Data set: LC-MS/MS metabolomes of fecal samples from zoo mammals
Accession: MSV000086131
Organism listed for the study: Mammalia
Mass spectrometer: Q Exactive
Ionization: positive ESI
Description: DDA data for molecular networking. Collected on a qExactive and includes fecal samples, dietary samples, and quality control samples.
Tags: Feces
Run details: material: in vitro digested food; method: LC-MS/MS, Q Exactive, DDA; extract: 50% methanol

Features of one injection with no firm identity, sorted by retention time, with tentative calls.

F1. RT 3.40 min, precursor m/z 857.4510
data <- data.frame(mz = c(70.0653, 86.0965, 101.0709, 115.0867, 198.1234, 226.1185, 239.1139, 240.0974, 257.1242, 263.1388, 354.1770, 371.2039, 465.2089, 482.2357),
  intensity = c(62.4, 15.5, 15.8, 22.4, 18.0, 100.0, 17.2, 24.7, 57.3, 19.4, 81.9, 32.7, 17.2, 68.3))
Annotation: Small ions: 115.0867 C5H11N2O+, 101.0709 C4H9N2O+, 86.0965 C5H12N+, 70.0653 C4H8N+. Commonly read as 86.0965 (leucine or isoleucine immonium), 70.0653 (proline immonium), though other structures fit.

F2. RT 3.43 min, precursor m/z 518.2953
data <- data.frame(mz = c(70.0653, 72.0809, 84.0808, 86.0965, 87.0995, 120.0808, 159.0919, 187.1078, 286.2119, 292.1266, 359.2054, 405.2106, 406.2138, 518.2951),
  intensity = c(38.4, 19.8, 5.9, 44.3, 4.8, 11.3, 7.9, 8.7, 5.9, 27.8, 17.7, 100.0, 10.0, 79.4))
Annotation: Ion formula probably C24H41N5NaO6+. Class: Carboxylic acids and derivatives. Confidence 0.56.
Assigned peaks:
  70.0653: C4H8N+
  72.0809: C4H10N+
  84.0808: C5H10N+
  86.0965: C5H12N+
  120.0808: C8H10N+
  159.0919: C10H11N2+
  187.1078: C8H15N2O3+
  286.2119: C14H28N3O3+
  292.1266: C12H19N3NaO4+
  359.2054: C17H28N4NaO3+
  405.2106: C18H30N4NaO5+
  518.2951: C24H41N5NaO6+ (precursor)

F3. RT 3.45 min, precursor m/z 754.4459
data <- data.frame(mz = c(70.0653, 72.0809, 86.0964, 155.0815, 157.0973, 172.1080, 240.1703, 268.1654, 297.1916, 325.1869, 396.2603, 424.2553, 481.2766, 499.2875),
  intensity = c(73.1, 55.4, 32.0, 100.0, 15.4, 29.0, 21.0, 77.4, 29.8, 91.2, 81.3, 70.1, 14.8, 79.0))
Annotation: Small ions: 172.1080 C7H14N3O2+, 157.0973 C7H13N2O2+, 155.0815 C7H11N2O2+, 86.0964 C5H12N+, 72.0809 C4H10N+, 70.0653 C4H8N+. Commonly read as 86.0964 (leucine or isoleucine immonium), 70.0653 (proline immonium), though other structures fit.

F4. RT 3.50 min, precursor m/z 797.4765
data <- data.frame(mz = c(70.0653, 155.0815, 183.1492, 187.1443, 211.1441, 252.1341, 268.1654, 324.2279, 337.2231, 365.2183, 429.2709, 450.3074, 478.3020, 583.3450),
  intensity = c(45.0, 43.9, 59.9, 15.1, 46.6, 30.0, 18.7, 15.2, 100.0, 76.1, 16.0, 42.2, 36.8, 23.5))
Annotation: Small ions: 155.0815 C7H11N2O2+, 70.0653 C4H8N+. Commonly read as 70.0653 (proline immonium), though other structures fit.

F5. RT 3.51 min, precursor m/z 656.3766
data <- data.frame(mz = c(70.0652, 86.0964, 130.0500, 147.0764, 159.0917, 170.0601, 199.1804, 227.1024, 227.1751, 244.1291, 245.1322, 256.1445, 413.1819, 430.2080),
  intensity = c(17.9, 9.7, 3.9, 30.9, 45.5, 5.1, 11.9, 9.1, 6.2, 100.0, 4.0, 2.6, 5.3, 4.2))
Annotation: [M+H]+ of C33H49N7O7; a weak lead is CCC(C)C(N)C(=O)NC(CC(C)C)C(=O)NC(Cc1c[nH]c2ccccc12)C(=O)N1CCCC1C(=O)NC(CCC(N)=O)C(=O)O or something close to it. Class: Polypeptides. Confidence 0.52.
Possible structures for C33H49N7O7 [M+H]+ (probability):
  CCC(C)C(N)C(=O)NC(CC(C)C)C(=O)NC(Cc1c[nH]c2ccccc12)C(=O)N1CCCC1C(=O)NC(CCC(N)=O)C(=O)O, p=20%
  CCC(C)C(N)C(=O)NC(C(=O)NC(Cc1c[nH]c2ccccc12)C(=O)N1CCCC1C(=O)NC(CCC(N)=O)C(=O)O)C(C)CC (in silico), p=3%
  other, p=77%
Assigned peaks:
  70.0652: C4H8N+
  86.0964: C5H12N+
  147.0764: C5H11N2O3+
  159.0917: C10H11N2+
  170.0601: C11H8NO+
  199.1804: C11H23N2O+
  227.1024: C10H15N2O4+
  227.1751: C12H23N2O2+
  244.1291: C10H18N3O4+
  413.1819: C21H25N4O5+
  430.2080: C21H28N5O5+

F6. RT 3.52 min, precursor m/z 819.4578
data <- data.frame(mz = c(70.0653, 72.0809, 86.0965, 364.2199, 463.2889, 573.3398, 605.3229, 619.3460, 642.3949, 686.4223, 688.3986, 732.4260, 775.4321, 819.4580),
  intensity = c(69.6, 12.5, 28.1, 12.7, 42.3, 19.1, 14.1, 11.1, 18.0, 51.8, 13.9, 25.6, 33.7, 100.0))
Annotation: Small ions: 86.0965 C5H12N+, 72.0809 C4H10N+, 70.0653 C4H8N+. Commonly read as 86.0965 (leucine or isoleucine immonium), 70.0653 (proline immonium), though other structures fit.

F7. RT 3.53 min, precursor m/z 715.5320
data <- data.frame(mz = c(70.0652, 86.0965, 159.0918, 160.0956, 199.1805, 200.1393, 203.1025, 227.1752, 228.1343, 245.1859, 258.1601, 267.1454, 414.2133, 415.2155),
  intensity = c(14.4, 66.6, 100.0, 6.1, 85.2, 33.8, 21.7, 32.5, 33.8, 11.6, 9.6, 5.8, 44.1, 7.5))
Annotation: Ion formula probably C36H71N6O8+. Confidence 0.52.
Assigned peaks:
  70.0652: C4H8N+
  86.0965: C5H12N+
  159.0918: C10H11N2+
  199.1805: C11H23N2O+
  200.1393: C9H18N3O2+
  203.1025: C8H15N2O4+
  227.1752: C12H23N2O2+
  228.1343: C10H18N3O3+
  245.1859: C12H25N2O3+
  258.1601: C15H20N3O+
  267.1454: C12H19N4O3+
  414.2133: C20H32NO8+

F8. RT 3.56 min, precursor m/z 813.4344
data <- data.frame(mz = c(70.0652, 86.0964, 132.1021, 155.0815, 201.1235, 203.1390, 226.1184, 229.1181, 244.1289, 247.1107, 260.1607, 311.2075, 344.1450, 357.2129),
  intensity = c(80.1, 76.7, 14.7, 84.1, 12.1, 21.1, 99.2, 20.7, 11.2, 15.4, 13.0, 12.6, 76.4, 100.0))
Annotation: Ion formula probably C36H61N8O13+. Confidence 0.59.
Assigned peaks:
  70.0652: C4H8N+
  86.0964: C5H12N+
  132.1021: C6H14NO2+
  155.0815: C7H11N2O2+
  201.1235: C9H17N2O3+
  203.1390: C9H19N2O3+
  226.1184: C10H16N3O3+
  229.1181: C10H17N2O4+
  244.1289: C10H18N3O4+
  260.1607: C11H22N3O4+
  344.1450: C14H22N3O7+

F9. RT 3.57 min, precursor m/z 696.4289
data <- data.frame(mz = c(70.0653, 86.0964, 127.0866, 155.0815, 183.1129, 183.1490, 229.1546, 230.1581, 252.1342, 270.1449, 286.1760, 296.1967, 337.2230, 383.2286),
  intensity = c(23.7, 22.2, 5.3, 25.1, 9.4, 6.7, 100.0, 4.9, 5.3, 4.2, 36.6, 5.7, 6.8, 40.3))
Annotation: Ion formula probably C33H58N7O9+. Another ion of the same compound would help confirm this. Confidence 0.71.
Assigned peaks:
  70.0653: C4H8N+
  86.0964: C5H12N+
  127.0866: C6H11N2O+
  155.0815: C7H11N2O2+
  183.1129: C9H15N2O2+
  183.1490: C10H19N2O+
  229.1546: C11H21N2O3+
  252.1342: C12H18N3O3+
  270.1449: C12H20N3O4+
  286.1760: C13H24N3O4+
  296.1967: C15H26N3O3+

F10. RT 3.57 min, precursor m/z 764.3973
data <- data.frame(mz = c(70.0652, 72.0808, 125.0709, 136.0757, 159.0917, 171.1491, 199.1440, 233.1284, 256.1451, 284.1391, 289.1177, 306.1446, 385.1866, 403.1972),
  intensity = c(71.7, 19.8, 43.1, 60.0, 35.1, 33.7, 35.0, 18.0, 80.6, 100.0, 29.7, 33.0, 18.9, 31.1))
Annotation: [M+H]+ of C39H53N7O9; probably CC(C)C(N)C(=O)NC(C(=O)NC(Cc1ccc(O)cc1)C(=O)N1CCCC1C(=O)NC(Cc1c[nH]c2ccccc12)C(=O)NC(C(=O)O)C(C)O)C(C)C or a near isomer. Class: Polypeptides. Confidence 0.77.
Possible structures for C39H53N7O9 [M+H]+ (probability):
  CC(C)C(N)C(=O)NC(C(=O)NC(Cc1ccc(O)cc1)C(=O)N1CCCC1C(=O)NC(Cc1c[nH]c2ccccc12)C(=O)NC(C(=O)O)C(C)O)C(C)C, p=77%
  other, p=23%
Assigned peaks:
  70.0652: C4H8N+
  72.0808: C4H10N+
  125.0709: C6H9N2O+
  136.0757: C8H10NO+
  159.0917: C10H11N2+
  171.1491: C9H19N2O+
  199.1440: C10H19N2O2+
  233.1284: C13H17N2O2+
  256.1451: C15H18N3O+
  284.1391: C16H18N3O2+
  289.1177: C15H17N2O4+
  306.1446: C15H20N3O4+

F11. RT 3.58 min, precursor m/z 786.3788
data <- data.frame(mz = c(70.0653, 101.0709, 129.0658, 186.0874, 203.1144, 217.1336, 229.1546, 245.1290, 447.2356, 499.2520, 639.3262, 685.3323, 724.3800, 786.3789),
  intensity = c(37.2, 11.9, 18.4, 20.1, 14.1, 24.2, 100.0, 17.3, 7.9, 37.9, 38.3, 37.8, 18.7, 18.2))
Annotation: [M+Na]+ of C39H53N7O9; probably CC(C)C(N)C(=O)NC(C(=O)NC(Cc1ccc(O)cc1)C(=O)N1CCCC1C(=O)NC(Cc1c[nH]c2ccccc12)C(=O)NC(C(=O)O)C(C)O)C(C)C or a near isomer. Another ion of the same compound would help confirm this. Confidence 0.73.
Assigned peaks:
  70.0653: C4H8N+
  101.0709: C4H9N2O+
  129.0658: C5H9N2O2+
  186.0874: C7H12N3O3+
  203.1144: C7H15N4O3+
  217.1336: C13H17N2O+
  229.1546: C11H21N2O3+
  245.1290: C14H17N2O2+
  724.3800: C38H51N7NaO6+
  786.3789: C39H53N7NaO9+ (precursor)

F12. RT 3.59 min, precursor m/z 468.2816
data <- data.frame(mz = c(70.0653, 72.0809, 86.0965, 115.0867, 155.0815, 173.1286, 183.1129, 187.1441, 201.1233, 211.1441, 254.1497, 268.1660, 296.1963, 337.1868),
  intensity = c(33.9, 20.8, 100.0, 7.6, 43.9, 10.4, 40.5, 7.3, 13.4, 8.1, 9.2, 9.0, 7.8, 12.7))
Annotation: Ion formula probably C22H38N5O6+. Confidence 0.86.
Assigned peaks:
  70.0653: C4H8N+
  72.0809: C4H10N+
  86.0965: C5H12N+
  115.0867: C5H11N2O+
  155.0815: C7H11N2O2+
  173.1286: C8H17N2O2+
  183.1129: C9H15N2O2+
  187.1441: C9H19N2O2+
  201.1233: C9H17N2O3+
  211.1441: C11H19N2O2+
  254.1497: C12H20N3O3+
  268.1660: C13H22N3O3+
  296.1963: C15H26N3O3+
  337.1868: C16H25N4O4+

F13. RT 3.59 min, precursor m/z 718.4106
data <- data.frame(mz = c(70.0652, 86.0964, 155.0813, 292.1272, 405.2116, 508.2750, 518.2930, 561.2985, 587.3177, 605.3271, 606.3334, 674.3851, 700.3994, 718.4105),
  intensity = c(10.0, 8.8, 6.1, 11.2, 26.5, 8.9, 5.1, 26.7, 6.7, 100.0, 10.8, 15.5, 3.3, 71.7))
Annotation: Ion formula probably C33H57N7NaO9+. Confidence 0.80.
Assigned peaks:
  70.0652: C4H8N+
  86.0964: C5H12N+
  155.0813: C7H11N2O2+
  518.2930: C21H40N7O8+
  605.3271: C27H46N6NaO8+
  718.4105: C33H57N7NaO9+ (precursor)

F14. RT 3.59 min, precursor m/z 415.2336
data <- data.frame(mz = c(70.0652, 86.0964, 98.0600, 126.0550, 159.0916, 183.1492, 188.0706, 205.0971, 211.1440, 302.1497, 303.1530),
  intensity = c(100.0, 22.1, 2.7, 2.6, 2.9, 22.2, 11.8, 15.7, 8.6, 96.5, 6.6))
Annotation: [M+H]+ of C22H30N4O4; a weak lead is CCC(C)C(N)C(=O)N1CCCC1C(=O)NC(Cc1c[nH]c2ccccc12)C(=O)O or something close to it. Class: Carboxylic acids and derivatives. Confidence 0.52.
Possible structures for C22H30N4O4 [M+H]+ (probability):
  CC(C)CC(N)C(=O)N1CCCC1C(=O)NC(Cc1c[nH]c2ccccc12)C(=O)O, p=17%
  CCC(C)C(N)C(=O)N1CCCC1C(=O)NC(Cc1c[nH]c2ccccc12)C(=O)O, p=6%
  other, p=77%
Assigned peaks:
  70.0652: C4H8N+
  86.0964: C5H12N+
  183.1492: C10H19N2O+
  188.0706: C11H10NO2+
  205.0971: C11H13N2O2+
  211.1440: C11H19N2O2+
  302.1497: C16H20N3O3+

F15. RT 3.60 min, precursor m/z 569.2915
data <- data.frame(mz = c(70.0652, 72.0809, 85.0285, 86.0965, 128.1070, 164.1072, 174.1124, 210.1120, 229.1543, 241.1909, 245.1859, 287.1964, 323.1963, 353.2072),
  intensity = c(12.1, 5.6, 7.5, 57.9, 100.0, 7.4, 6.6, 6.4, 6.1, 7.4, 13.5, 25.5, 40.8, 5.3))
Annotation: Losses from the precursor: C12H20O10 to 245.1859. Small ions: 174.1124 C8H16NO3+, 164.1072 C10H14NO+, 128.1070 C7H14NO+, 86.0965 C5H12N+, 85.0285 C4H5O2+, 72.0809 C4H10N+, 70.0652 C4H8N+. Commonly read as 86.0965 (leucine or isoleucine immonium), though other structures fit.

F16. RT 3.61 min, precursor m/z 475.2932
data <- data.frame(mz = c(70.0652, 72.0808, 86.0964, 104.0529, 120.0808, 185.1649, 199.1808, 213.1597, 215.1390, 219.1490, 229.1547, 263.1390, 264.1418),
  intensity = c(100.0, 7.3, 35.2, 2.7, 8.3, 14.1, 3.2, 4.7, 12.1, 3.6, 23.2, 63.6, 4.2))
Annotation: C22H43N4O5S+; most likely C22H42N4O5S as [M+H]+. No structure assigned. A better scan would help confirm this. Confidence 0.90.
Assigned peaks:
  70.0652: C4H8N+
  72.0808: C4H10N+
  86.0964: C5H12N+
  120.0808: C8H10N+
  185.1649: C10H21N2O+
  213.1597: C11H21N2O2+
  215.1390: C10H19N2O3+
  229.1547: C11H21N2O3+

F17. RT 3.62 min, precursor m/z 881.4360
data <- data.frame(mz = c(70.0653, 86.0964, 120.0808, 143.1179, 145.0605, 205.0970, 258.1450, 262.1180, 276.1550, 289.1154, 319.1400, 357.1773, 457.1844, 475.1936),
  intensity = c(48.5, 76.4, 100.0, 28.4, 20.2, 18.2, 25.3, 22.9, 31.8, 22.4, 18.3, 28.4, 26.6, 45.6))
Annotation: Small ions: 145.0605 C5H9N2O3+, 143.1179 C7H15N2O+, 120.0808 C8H10N+, 86.0964 C5H12N+, 70.0653 C4H8N+. Commonly read as 120.0808 (phenylalanine immonium), 86.0964 (leucine or isoleucine immonium), 70.0653 (proline immonium), though other structures fit.

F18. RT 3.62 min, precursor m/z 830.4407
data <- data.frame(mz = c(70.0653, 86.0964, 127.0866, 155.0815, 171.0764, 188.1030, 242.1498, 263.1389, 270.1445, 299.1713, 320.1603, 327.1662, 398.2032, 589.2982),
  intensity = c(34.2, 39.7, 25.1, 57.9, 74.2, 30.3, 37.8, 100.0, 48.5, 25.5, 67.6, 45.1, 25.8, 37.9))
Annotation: C39H60N9O11+; most likely C39H59N9O11 as [M+H]+. No structure assigned. Confidence 0.85.
Assigned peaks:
  70.0653: C4H8N+
  86.0964: C5H12N+
  127.0866: C6H11N2O+
  155.0815: C7H11N2O2+
  171.0764: C7H11N2O3+
  188.1030: C7H14N3O3+
  242.1498: C11H20N3O3+
  263.1389: C14H19N2O3+
  270.1445: C12H20N3O4+
  299.1713: C13H23N4O4+
  320.1603: C16H22N3O4+
  589.2982: C28H41N6O8+

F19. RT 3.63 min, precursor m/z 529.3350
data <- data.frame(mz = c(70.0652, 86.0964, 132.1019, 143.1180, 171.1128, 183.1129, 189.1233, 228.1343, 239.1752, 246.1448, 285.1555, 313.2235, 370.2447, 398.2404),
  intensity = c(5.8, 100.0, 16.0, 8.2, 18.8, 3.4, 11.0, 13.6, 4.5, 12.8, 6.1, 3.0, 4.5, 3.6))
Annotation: Ion formula probably C24H45N6O7+. The call may need more than this one scan. Confidence 0.70.
Assigned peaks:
  70.0652: C4H8N+
  86.0964: C5H12N+
  132.1019: C6H14NO2+
  143.1180: C7H15N2O+
  171.1128: C8H15N2O2+
  189.1233: C8H17N2O3+
  228.1343: C10H18N3O3+
  239.1752: C13H23N2O2+
  246.1448: C10H20N3O4+
  285.1555: C12H21N4O4+
  370.2447: C17H32N5O4+

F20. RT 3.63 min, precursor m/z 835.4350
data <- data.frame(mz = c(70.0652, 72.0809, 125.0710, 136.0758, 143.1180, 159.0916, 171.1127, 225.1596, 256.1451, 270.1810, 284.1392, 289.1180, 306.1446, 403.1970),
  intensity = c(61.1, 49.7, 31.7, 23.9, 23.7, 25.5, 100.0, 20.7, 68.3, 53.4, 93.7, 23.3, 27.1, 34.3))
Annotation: C42H59N8O10+; most likely C42H58N8O10 as [M+H]+. No structure assigned. Class: Polypeptides. Confidence 0.80.
Possible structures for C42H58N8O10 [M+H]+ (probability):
  CC(N)C(=O)NC(C(=O)NC(C(=O)NC(Cc1ccc(O)cc1)C(=O)N1CCCC1C(=O)NC(Cc1c[nH]c2ccccc12)C(=O)NC(C(=O)O)C(C)O)C(C)C)C(C)C, p=45%
  other, p=55%
Assigned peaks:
  70.0652: C4H8N+
  72.0809: C4H10N+
  125.0710: C6H9N2O+
  136.0758: C8H10NO+
  143.1180: C7H15N2O+
  159.0916: C10H11N2+
  171.1127: C8H15N2O2+
  225.1596: C12H21N2O2+
  256.1451: C15H18N3O+
  270.1810: C13H24N3O3+
  284.1392: C16H18N3O2+
  289.1180: C15H17N2O4+
  306.1446: C15H20N3O4+

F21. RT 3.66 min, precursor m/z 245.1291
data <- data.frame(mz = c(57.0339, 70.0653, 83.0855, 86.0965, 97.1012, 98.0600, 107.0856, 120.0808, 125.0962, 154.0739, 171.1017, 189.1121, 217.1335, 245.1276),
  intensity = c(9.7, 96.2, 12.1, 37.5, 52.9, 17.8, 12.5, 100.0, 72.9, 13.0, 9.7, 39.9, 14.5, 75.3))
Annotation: [M+H]+ of C14H16N2O2; probably cyclo(L-Phe-D-Pro), O=C1NC(Cc2ccccc2)C(=O)N2CCCC12 or a near isomer. Confidence 0.76.
Possible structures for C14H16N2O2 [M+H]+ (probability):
  cyclo(L-Phe-D-Pro), O=C1NC(Cc2ccccc2)C(=O)N2CCCC12, p=49%
  O=C1NC(=O)C(Cc2ccccc2)N2CCCC12, p=3%
  other, p=48%
Assigned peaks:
  57.0339: C3H5O+
  70.0653: C4H8N+
  83.0855: C6H11+
  86.0965: C5H12N+
  97.1012: C7H13+
  98.0600: C5H8NO+
  107.0856: C8H11+
  120.0808: C8H10N+
  125.0962: C8H13O+
  154.0739: C7H10N2O2+•
  217.1335: C13H17N2O+
  245.1276: C14H17N2O2+ (precursor)

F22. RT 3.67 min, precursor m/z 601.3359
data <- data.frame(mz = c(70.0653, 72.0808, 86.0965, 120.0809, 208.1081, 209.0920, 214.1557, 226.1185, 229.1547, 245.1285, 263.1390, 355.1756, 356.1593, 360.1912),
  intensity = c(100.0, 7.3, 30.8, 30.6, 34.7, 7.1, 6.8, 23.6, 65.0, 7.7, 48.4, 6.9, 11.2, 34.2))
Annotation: C30H45N6O7+; most likely C30H44N6O7 as [M+H]+. No structure assigned. Class: Polypeptides. A better scan would help confirm this. Confidence 0.86.
Possible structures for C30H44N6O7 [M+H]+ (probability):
  CC(C)CC(N)C(=O)NC(Cc1c[nH]c2ccccc12)C(=O)NC(C(=O)N1CCCC1C(=O)NC(CO)C(=O)O)C(C)C (in silico), p=12%
  CCC(C)C(N)C(=O)NC(Cc1c[nH]c2ccccc12)C(=O)NC(C(=O)N1CCCC1C(=O)NC(CO)C(=O)O)C(C)C (in silico), p=4%
  other, p=84%
Assigned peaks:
  70.0653: C4H8N+
  72.0808: C4H10N+
  86.0965: C5H12N+
  120.0809: C8H10N+
  208.1081: C10H14N3O2+
  209.0920: C10H13N2O3+
  214.1557: C10H20N3O2+
  226.1185: C10H16N3O3+
  229.1547: C11H21N2O3+
  245.1285: C14H17N2O2+
  263.1390: C14H19N2O3+
  356.1593: C17H20N6O3+•
  360.1912: C19H26N3O4+

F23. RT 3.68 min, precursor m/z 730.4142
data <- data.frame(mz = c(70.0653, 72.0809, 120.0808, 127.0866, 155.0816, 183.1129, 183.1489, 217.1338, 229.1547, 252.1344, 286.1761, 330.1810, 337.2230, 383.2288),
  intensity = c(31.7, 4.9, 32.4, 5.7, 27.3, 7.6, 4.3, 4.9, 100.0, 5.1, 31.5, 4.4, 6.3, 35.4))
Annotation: Small ions: 155.0816 C7H11N2O2+, 127.0866 C6H11N2O+, 120.0808 C8H10N+, 70.0653 C4H8N+. Commonly read as 120.0808 (phenylalanine immonium), 70.0653 (proline immonium), though other structures fit.

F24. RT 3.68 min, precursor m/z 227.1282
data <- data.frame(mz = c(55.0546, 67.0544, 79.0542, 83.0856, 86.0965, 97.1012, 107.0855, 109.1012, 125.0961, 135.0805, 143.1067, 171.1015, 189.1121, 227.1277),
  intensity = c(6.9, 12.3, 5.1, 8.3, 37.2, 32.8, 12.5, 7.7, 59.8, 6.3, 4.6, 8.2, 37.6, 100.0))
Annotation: Small ions: 171.1015 C9H15O3+, 143.1067 C8H15O2+, 135.0805 C9H11O+, 125.0961 C8H13O+, 109.1012 C8H13+, 107.0855 C8H11+, 97.1012 C7H13+, 86.0965 C5H12N+, 83.0856 C6H11+, 79.0542 C6H7+, 67.0544 C5H7+, 55.0546 C4H7+. Commonly read as 86.0965 (leucine or isoleucine immonium), though other structures fit.

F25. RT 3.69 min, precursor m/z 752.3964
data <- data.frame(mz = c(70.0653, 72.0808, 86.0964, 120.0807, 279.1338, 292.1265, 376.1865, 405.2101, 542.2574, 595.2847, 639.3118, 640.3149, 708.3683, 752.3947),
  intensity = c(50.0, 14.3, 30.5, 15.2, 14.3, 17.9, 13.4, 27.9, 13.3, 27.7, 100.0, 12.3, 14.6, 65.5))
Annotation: Small ions: 120.0807 C8H10N+, 86.0964 C5H12N+, 72.0808 C4H10N+, 70.0653 C4H8N+. Commonly read as 120.0807 (phenylalanine immonium), 86.0964 (leucine or isoleucine immonium), 70.0653 (proline immonium), though other structures fit. Candidate ion formulas, none certain: C37H58N3O13+ (score 0.13, explains 93%).

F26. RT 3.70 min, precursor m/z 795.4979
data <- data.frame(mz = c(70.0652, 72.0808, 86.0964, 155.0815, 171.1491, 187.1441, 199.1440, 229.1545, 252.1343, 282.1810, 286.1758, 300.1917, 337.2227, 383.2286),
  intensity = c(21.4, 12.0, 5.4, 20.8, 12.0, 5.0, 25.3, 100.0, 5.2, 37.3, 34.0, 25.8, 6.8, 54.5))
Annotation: Small ions: 171.1491 C9H19N2O+, 155.0815 C7H11N2O2+, 86.0964 C5H12N+, 72.0808 C4H10N+, 70.0652 C4H8N+. Commonly read as 70.0652 (proline immonium), though other structures fit.

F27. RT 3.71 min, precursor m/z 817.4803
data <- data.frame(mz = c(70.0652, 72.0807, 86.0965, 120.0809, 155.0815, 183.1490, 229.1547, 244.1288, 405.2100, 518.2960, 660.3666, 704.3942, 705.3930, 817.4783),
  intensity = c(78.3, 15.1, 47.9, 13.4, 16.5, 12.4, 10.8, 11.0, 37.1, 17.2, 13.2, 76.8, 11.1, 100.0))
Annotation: Small ions: 155.0815 C7H11N2O2+, 120.0809 C8H10N+, 86.0965 C5H12N+, 72.0807 C4H10N+, 70.0652 C4H8N+. Commonly read as 120.0809 (phenylalanine immonium), 86.0965 (leucine or isoleucine immonium), 70.0652 (proline immonium), though other structures fit.

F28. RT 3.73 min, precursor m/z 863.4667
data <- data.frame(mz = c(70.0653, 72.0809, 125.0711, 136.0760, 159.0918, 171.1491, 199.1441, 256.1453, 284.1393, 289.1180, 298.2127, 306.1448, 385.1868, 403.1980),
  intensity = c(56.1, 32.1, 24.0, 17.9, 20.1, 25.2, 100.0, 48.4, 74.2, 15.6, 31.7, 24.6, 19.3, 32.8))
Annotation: Ion formula probably C44H63N8O10+. Confidence 0.52.
Assigned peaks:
  70.0653: C4H8N+
  72.0809: C4H10N+
  125.0711: C6H9N2O+
  136.0760: C8H10NO+
  159.0918: C10H11N2+
  171.1491: C9H19N2O+
  199.1441: C10H19N2O2+
  256.1453: C15H18N3O+
  284.1393: C16H18N3O2+
  289.1180: C15H17N2O4+
  298.2127: C15H28N3O3+
  306.1448: C15H20N3O4+

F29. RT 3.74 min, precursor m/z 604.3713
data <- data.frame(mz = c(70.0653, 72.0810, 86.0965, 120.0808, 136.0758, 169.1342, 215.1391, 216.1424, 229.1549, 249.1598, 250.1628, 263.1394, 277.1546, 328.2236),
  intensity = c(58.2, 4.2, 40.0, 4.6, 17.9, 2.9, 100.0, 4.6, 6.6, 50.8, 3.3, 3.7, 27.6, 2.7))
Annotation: Ion formula probably C31H50N5O7+. Class: Polypeptides. Confidence 0.86.
Assigned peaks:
  70.0653: C4H8N+
  72.0810: C4H10N+
  86.0965: C5H12N+
  120.0808: C8H10N+
  136.0758: C8H10NO+
  215.1391: C10H19N2O3+
  229.1549: C11H21N2O3+
  249.1598: C14H21N2O2+
  277.1546: C15H21N2O3+
